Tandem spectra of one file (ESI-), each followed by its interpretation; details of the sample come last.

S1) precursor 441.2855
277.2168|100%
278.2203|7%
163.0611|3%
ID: Ion C24H41O7-, likely [M-H]- of C24H42O7; structure open. CE 27.5.

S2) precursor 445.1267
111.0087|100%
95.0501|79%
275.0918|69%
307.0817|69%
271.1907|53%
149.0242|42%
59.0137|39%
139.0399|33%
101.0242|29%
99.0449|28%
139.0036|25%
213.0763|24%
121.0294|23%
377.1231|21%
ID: Fragments with one fitting formula: 139.0399 C7H7O3-, 121.0294 C7H5O2-, 111.0087 C5H3O3-, 101.0242 C4H5O3-, 95.0501 C6H7O-, 59.0137 C2H3O2-. CE 27.5.

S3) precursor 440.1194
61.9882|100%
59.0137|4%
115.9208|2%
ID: Candidate ion formulas, none certain: C19H22NO11- (78% of fragment height). CE 27.5.

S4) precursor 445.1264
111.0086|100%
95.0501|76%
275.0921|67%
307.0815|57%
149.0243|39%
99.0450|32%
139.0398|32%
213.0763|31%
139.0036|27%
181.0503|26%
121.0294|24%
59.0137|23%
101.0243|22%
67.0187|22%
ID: Fragments with one fitting formula: 149.0243 C8H5O3-, 121.0294 C7H5O2-, 111.0086 C5H3O3-, 101.0243 C4H5O3-, 99.0450 C5H7O2-, 95.0501 C6H7O-, 67.0187 C4H3O-, 59.0137 C2H3O2-. CE 27.5.

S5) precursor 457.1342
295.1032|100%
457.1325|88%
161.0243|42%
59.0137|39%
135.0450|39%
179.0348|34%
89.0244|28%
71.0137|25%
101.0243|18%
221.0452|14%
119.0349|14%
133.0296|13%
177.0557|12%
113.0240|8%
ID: Losses from the precursor: C12H20O10 to 133.0296. Fragments with one fitting formula: 101.0243 C4H5O3-, 89.0244 C3H5O3-, 71.0137 C3H3O2-, 59.0137 C2H3O2-. Candidate ion formulas, none certain: C14H26N4O11P- (97% of fragment height). CE 27.5.

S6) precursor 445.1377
96.9600|100% "HO4S-"
59.0137|45% "C2H3O2-"
71.0137|15% "C3H3O2-"
89.0243|10% "C3H5O3-"
101.0243|10% "C4H5O3-"
113.0243|9% "C5H5O3-"
161.0454|7% "C6H9O5-"
85.0294|6% "C4H5O2-"
223.1337|5% "C13H19O3-"
78.9589|5%
119.0349|5% "C4H7O4-"
205.1234|5% "C13H17O2-"
73.0295|4%
79.9573|2%
ID: Ion C16H29O12S-, likely [M-H]- of C16H30O12S; structure open. CE 27.5.

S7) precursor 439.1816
59.0137|100% "C2H3O2-"
89.0243|91% "C3H5O3-"
379.1604|64%
71.0138|60% "C3H3O2-"
195.0659|51% "C10H11O4-"
101.0244|39% "C4H5O3-"
165.0556|38% "C9H9O3-"
149.0452|34% "C5H9O5-"
150.0322|33% "C8H6O3-•"
179.0560|28% "C6H11O6-"
119.0347|25% "C4H7O4-"
113.0244|21% "C5H5O3-"
247.1180|18%
131.0348|13% "C5H7O4-"
ID: Ion C18H31O12-, likely [M+CH3COO]- of C16H28O10; structure open. CE 27.5.

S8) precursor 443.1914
173.0452|100% "C7H9O5-"
443.1915|38% "C21H31O10- (precursor)"
269.1390|35%
93.0344|31% "C6H5O-"
59.0137|18% "C2H3O2-"
191.0558|13% "C7H11O6-"
111.0450|7% "C6H7O2-"
155.0348|6% "C7H7O4-"
67.0189|6% "C4H3O-"
137.0241|5% "C7H5O3-"
71.0137|5% "C3H3O2-"
209.1174|4%
174.0487|4%
207.1386|3%
ID: Ion formula probably C21H31O10-. CE 27.5.

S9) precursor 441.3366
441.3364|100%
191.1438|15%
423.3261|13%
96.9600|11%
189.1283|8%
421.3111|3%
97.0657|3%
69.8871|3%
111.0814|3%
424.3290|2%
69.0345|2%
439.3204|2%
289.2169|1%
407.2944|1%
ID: Ion C29H45O3-, likely [M-H]- of C29H46O3; structure open. CE 27.5.

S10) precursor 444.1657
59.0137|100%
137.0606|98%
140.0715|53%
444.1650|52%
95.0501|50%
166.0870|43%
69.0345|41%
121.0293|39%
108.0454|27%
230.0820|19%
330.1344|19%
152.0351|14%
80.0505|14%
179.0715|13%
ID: Fragments with one fitting formula: 121.0293 C7H5O2-, 108.0454 C6H6NO-, 95.0501 C6H7O-, 80.0505 C5H6N-, 69.0345 C4H5O-, 59.0137 C2H3O2-. CE 27.5.

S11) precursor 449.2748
449.2746|100% "C22H41O9- (precursor)"
287.2223|24%
59.0137|10% "C2H3O2-"
71.0137|9% "C3H3O2-"
101.0243|6% "C4H5O3-"
85.0293|4% "C4H5O2-"
431.2637|4%
73.0293|2% "C3H5O2-"
83.0138|2% "C4H3O2-"
113.0242|2% "C5H5O3-"
101.0607|2% "C5H9O2-"
285.2056|2%
89.0244|2% "C3H5O3-"
288.2257|2%
ID: Ion C22H41O9-, likely [M-H]- of C22H42O9; structure open. CE 27.5.
Candidates for C22H42O9 [M-H]-, with the chance of each: O=C(O)CCCCCCCCCCCCCC(O)COC1OC(CO)C(O)C(O)C1O (in silico) (5%); O=C(O)CCCCCCCCC(O)CCCCCCOC1OC(CO)C(O)C(O)C1O (in silico) (3%); O=C(O)CCCCCCC(O)CCCCCCCCOC1OC(CO)C(O)C(O)C1O (in silico) (3%); O=C(O)CCCCCCCC(O)CCCCCCCOC1OC(CO)C(O)C(O)C1O (in silico) (3%); none of these (86%)

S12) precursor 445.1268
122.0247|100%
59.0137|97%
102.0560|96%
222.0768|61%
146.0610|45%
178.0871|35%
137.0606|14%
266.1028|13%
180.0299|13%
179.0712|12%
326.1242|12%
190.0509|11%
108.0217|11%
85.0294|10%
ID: Fragments with one fitting formula: 102.0560 C4H8NO2-, 85.0294 C4H5O2-, 59.0137 C2H3O2-. CE 27.5.

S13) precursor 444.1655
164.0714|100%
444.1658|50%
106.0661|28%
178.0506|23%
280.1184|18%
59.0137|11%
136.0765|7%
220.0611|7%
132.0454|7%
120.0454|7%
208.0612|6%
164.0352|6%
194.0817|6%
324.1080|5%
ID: Fragments with one fitting formula: 132.0454 C8H6NO-, 120.0454 C7H6NO-, 106.0661 C7H8N-, 59.0137 C2H3O2-. CE 27.5.

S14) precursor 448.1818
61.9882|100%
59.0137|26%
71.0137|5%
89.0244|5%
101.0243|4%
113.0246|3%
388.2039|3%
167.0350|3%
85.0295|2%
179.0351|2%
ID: Candidate ion formulas, none certain: C19H30NO11- (84% of fragment height). If C19H30NO11-: assigned ions: 89.0244 C3H5O3-, 71.0137 C3H3O2-, 59.0137 C2H3O2-. CE 27.5.

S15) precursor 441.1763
61.9882|100%
249.1128|59%
101.0244|41% "C4H5O3-"
205.1231|36% "C13H17O2-"
59.0137|35% "C2H3O2-"
71.0138|23% "C3H3O2-"
229.1230|15%
191.0561|13% "C7H11O6-"
143.0347|12% "C6H7O4-"
73.0294|12% "C3H5O2-"
113.0242|11% "C5H5O3-"
119.0350|11% "C4H7O4-"
97.0293|10% "C5H5O2-"
89.0244|10% "C3H5O3-"
ID: Composition C21H29O10-; not identified further. CE 27.5.

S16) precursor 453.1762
453.1758|100% "C22H29O10- (precursor)"
127.0764|78% "C7H11O2-"
59.0137|47% "C2H3O2-"
109.0657|46% "C7H9O-"
89.0243|26% "C3H5O3-"
71.0138|26% "C3H3O2-"
119.0501|23% "C8H7O-"
141.0920|14% "C8H13O2-"
101.0245|14% "C4H5O3-"
113.0243|13% "C5H5O3-"
153.0553|8% "C8H9O3-"
299.1140|8% "C14H19O7- (C8H10O3 lost)"
119.0353|7% "C4H7O4-"
73.0292|7% "C3H5O2-"
ID: Ion C22H29O10-, likely [M-H]- of C22H30O10; structure open. CE 27.5.

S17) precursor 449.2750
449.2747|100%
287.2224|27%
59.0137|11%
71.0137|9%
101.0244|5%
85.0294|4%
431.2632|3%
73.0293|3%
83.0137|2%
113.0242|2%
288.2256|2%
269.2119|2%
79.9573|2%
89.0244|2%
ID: Ion C22H41O9-, likely [M-H]- of C22H42O9; structure open. CE 27.5.

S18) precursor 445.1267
247.0972|100%
59.0138|74% "C2H3O2-"
203.1076|33% "C13H15O2-"
102.0561|26%
159.1177|25% "C12H15-"
122.0247|24%
409.1504|21% "C20H25O9- (HCl lost)"
71.0138|17% "C3H3O2-"
222.0769|15%
89.0245|14% "C3H5O3-"
113.0243|11% "C5H5O3-"
146.0610|11%
85.0294|8% "C4H5O2-"
101.0243|7% "C4H5O3-"
ID: Ion formula probably C20H26ClO9-. CE 27.5.

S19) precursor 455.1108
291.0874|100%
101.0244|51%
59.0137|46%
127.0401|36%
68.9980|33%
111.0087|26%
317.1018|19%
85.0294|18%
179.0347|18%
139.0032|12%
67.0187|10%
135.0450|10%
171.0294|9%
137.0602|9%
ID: Fragments with one fitting formula: 127.0401 C6H7O3-, 111.0087 C5H3O3-, 101.0244 C4H5O3-, 85.0294 C4H5O2-, 67.0187 C4H3O-, 59.0137 C2H3O2-. Candidate ion formulas, none certain: C14H25N4O9P2- (100% of fragment height). CE 27.5.

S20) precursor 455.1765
89.0244|100% "C3H5O3-"
293.0877|88% "C11H17O9- (C7H14O4 lost)"
71.0138|79% "C3H3O2-"
59.0137|74% "C2H3O2-"
101.0607|64% "C5H9O2-"
149.0455|50% "C5H9O5-"
75.0087|40% "C2H3O3-"
125.0244|37% "C6H5O3-"
101.0244|30% "C4H5O3-"
131.0348|22% "C5H7O4-"
85.0293|13% "C4H5O2-"
113.0243|11% "C5H5O3-"
73.0294|11% "C3H5O2-"
233.0665|10% "C9H13O7-"
ID: Ion C18H31O13-, likely [M+CH3COO]- of C16H28O11; structure open. CE 27.5.

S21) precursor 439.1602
195.0659|100% "C10H11O4-"
165.0554|67% "C9H9O3-"
150.0321|59% "C8H6O3-•"
165.0190|21% "C8H5O4-"
180.0425|20% "C9H8O4-•"
149.0242|11% "C8H5O3-"
59.0137|10% "C2H3O2-"
122.0372|8%
89.0243|7% "C3H5O3-"
196.0697|5%
71.0137|5% "C3H3O2-"
101.0244|5% "C4H5O3-"
379.1605|4%
121.0295|3%
ID: [M-H]- of C21H28O10; best candidate, uncertain: COc1cc(C(O)C(CO)Oc2c(OC)cc(C(O)C(O)CO)cc2OC)ccc1O. CE 27.5.
Candidates for C21H28O10 [M-H]-, with the chance of each: COc1cc(C(O)C(CO)Oc2c(OC)cc(C(O)C(O)CO)cc2OC)ccc1O (64%); none of these (36%)

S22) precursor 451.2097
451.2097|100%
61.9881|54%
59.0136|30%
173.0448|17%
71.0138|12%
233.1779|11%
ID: Fragments with one fitting formula: 71.0138 C3H3O2-, 59.0136 C2H3O2-. CE 27.5.

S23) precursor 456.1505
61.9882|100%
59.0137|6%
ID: Fragments with one fitting formula: 59.0137 C2H3O2-. Candidate ion formulas, none certain: C24H26NO6S- (100% of fragment height). CE 27.5.

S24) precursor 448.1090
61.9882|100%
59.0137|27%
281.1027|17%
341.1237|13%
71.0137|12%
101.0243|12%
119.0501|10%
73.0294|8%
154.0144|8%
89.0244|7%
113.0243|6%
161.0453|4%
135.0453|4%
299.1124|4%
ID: Fragments with one fitting formula: 154.0144 C6H4NO4-, 119.0501 C8H7O-, 113.0243 C5H5O3-, 101.0243 C4H5O3-, 89.0244 C3H5O3-, 73.0294 C3H5O2-, 71.0137 C3H3O2-, 59.0137 C2H3O2-. CE 27.5.

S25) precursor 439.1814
379.1601|100%
89.0244|82% "C3H5O3-"
59.0137|70% "C2H3O2-"
71.0137|52% "C3H3O2-"
101.0243|33% "C4H5O3-"
149.0453|30% "C5H9O5-"
119.0349|18% "C4H7O4-"
113.0244|15% "C5H5O3-"
99.0087|12% "C4H3O3-"
73.0292|11% "C3H5O2-"
131.0347|10% "C5H7O4-"
195.0657|9%
380.1632|8%
191.0553|7%
ID: Ion C18H31O12-, likely [M+CH3COO]- of C16H28O10; structure open. CE 27.5.

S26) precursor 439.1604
59.0137|100% "C2H3O2-"
101.0243|21% "C4H5O3-"
61.9883|16%
203.1077|16% "C13H15O2-"
247.0973|14% "C14H15O4- (C7H12O6 lost)"
71.0138|14% "C3H3O2-"
89.0243|9% "C3H5O3-"
111.0089|9% "C5H3O3-"
163.0401|8% "C9H7O3-"
99.0451|7% "C5H7O2-"
291.0865|7%
159.1176|7% "C12H15-"
181.0503|7% "C9H9O4-"
213.0766|6% "C10H13O5-"
ID: Ion formula probably C21H27O10-. CE 27.5.

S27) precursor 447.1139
447.1137|100% "C18H23O13- (precursor)"
152.0113|85% "C7H4O4-•"
108.0216|45% "C6H4O2-•"
109.0296|12% "C6H5O2-"
71.0138|6% "C3H3O2-"
101.0242|4% "C4H5O3-"
59.0138|4% "C2H3O2-"
61.9882|3%
153.0165|3%
85.0293|3%
99.0086|3%
113.0245|3%
118.9807|2%
163.0402|2%
ID: Tentatively O=C(O)c1cc(OC2OC(CO)C(O)C(O)C2OC2OCC(O)(CO)C2O)ccc1O or a related isomer (C18H24O13, [M-H]-). CE 27.5.
Candidates for C18H24O13 [M-H]-, with the chance of each: O=C(O)c1cc(OC2OC(CO)C(O)C(O)C2OC2OCC(O)(CO)C2O)ccc1O (64%); none of these (36%)

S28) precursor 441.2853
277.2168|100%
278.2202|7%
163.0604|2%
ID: Ion C24H41O7-, likely [M-H]- of C24H42O7; structure open. CE 27.5.

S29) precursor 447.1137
447.1136|100% "C18H23O13- (precursor)"
152.0113|91% "C7H4O4-•"
108.0216|46% "C6H4O2-•"
109.0297|12% "C6H5O2-"
118.9808|7%
71.0138|5% "C3H3O2-"
153.0185|4%
163.0400|4%
59.0138|3%
85.0295|3%
101.0240|2%
73.0295|2%
113.0243|2%
89.0245|2%
ID: Tentatively O=C(O)c1cc(OC2OC(CO)C(O)C(O)C2OC2OCC(O)(CO)C2O)ccc1O or a related isomer (C18H24O13, [M-H]-). CE 27.5.
Candidates for C18H24O13 [M-H]-, with the chance of each: O=C(O)c1cc(OC2OC(CO)C(O)C(O)C2OC2OCC(O)(CO)C2O)ccc1O (64%); none of these (36%)

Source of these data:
Organism listed for the study: Osmanthus fragrans
Instrument: Q Exactive
Dataset: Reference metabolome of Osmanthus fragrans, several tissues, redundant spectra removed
